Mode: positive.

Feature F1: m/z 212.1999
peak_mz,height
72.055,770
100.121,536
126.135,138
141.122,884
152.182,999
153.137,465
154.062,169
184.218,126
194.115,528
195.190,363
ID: Best ion formula, uncertain: C13H26NO+. A better scan would help confirm this. Much of the strong signal is not assigned to this ion. Retention time: 4904 s.

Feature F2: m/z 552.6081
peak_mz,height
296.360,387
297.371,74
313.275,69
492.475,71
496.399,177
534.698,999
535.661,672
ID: Reads as inorganic or metal-containing ion. A better scan would help confirm this. (p = 0.70). Retention time: 4975 s.

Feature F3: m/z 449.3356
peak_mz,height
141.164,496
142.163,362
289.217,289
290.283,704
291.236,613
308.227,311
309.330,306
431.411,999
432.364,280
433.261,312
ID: Fragments with one fitting formula: 141.164 C10H21+. Retention time: 5016 s.

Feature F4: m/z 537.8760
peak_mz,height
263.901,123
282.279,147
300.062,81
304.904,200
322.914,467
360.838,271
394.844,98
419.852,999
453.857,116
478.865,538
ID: Reads as inorganic or metal-containing ion. (p = 0.80). Retention time: 5404 s.

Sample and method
Source: Homo sapiens
MS platform: LTQ Orbitrap Velos
Preparation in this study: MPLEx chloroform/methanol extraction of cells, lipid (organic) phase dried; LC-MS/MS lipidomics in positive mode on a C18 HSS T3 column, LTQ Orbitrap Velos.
Study design: Lipidomics of primary human lung fibroblasts infected with recombinant MERS coronavirus (icMERS-CoV) or mock-infected, sampled over a 0 to 48 h time course. The design aims to capture host lipid responses to infection.
Time: 48 h
Method: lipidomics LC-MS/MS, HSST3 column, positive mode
Material: primary lung fibroblasts
Treatment: mock infection (control)
Project: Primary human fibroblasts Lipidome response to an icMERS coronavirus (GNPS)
